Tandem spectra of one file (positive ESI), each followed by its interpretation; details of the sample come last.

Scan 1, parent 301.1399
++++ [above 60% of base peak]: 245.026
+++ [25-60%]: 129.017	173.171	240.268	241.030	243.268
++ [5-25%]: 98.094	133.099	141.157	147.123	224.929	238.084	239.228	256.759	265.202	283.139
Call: Ion formula probably C16H22NaO4+. This scan alone may not settle the call. tR 1989 s.

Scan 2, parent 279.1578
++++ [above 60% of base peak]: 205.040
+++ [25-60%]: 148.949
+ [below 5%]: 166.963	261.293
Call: Ion formula probably C16H23O4+. Some main peaks are unassigned, so the spectrum may be mixed. tR 1868 s.

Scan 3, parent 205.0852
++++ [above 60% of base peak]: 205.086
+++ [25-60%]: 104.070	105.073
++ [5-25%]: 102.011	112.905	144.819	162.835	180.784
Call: Ion formula probably C12H13O3+. This scan alone may not settle the call. tR 2018 s.

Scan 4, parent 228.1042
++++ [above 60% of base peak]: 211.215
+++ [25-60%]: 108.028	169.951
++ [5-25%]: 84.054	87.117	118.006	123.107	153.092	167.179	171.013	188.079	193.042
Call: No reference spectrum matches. Formula: undetermined. Small ions: 87.117 C6H15+. tR 2025 s.

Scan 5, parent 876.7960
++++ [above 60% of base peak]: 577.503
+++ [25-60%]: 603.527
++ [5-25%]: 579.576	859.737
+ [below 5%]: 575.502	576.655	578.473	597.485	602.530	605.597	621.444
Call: Ion formula probably C55H106NO6+. This scan alone may not settle the call. tR 1813 s.
Peak formulas, by exact mass: m/z 577.503 C36H67NO4+•

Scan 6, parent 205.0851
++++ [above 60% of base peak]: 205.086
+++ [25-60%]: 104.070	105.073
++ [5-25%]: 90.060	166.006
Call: Ion formula probably C12H13O3+. This scan alone may not settle the call. tR 1950 s.

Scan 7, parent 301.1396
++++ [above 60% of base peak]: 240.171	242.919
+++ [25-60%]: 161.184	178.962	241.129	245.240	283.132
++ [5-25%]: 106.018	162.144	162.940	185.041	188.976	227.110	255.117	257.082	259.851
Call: Ion formula probably C16H22NaO4+. This scan alone may not settle the call. tR 1950 s.

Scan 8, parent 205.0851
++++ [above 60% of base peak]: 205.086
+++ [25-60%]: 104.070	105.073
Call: Ion formula probably C12H13O3+. This scan alone may not settle the call. tR 1835 s.

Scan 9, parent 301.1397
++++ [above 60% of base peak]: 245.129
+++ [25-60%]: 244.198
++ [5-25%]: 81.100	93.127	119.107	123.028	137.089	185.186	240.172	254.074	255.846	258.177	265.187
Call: Ion formula probably C16H22NaO4+. This scan alone may not settle the call. tR 1902 s.

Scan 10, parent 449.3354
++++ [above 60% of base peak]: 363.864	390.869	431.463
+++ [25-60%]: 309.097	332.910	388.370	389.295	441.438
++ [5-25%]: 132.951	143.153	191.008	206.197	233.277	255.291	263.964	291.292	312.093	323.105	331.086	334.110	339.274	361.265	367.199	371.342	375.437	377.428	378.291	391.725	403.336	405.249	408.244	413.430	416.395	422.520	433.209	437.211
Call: Ion formula probably C26H45N2O4+. Some main peaks are unassigned, so the spectrum may be mixed. tR 1939 s.

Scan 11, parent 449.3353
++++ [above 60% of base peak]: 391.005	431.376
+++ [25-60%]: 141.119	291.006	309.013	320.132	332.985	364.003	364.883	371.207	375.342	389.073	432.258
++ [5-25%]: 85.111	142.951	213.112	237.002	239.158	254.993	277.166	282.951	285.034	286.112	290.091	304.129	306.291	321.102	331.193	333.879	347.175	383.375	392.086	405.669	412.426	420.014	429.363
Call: Ion formula probably C26H45N2O4+. This scan alone may not settle the call. Some main peaks are unassigned, so the spectrum may be mixed. tR 1987 s.

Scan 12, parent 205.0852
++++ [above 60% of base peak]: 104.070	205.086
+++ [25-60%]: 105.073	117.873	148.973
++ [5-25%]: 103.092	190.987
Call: Ion formula probably C12H13O3+. This scan alone may not settle the call. tR 1912 s.

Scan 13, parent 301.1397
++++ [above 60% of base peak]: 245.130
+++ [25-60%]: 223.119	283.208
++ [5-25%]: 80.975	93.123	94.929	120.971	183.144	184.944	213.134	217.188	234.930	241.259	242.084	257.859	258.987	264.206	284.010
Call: Ion formula probably C16H22NaO4+. This scan alone may not settle the call. tR 1854 s.

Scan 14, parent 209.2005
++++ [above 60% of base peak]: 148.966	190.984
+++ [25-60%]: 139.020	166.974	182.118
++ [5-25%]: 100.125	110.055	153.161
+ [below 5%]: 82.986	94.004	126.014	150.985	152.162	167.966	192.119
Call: Reads as siloxane background ion. This scan alone may not settle the call. tR 2043 s.

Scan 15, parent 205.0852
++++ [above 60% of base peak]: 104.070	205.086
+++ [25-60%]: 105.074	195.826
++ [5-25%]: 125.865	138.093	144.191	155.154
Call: Ion formula probably C12H13O3+. This scan alone may not settle the call. tR 1864 s.

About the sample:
Source: Homo sapiens
Acquired on: LTQ Velos ETD
Clinical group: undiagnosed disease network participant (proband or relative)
Method: LC-MS/MS lipidomics, positive mode
Material: blood plasma
Data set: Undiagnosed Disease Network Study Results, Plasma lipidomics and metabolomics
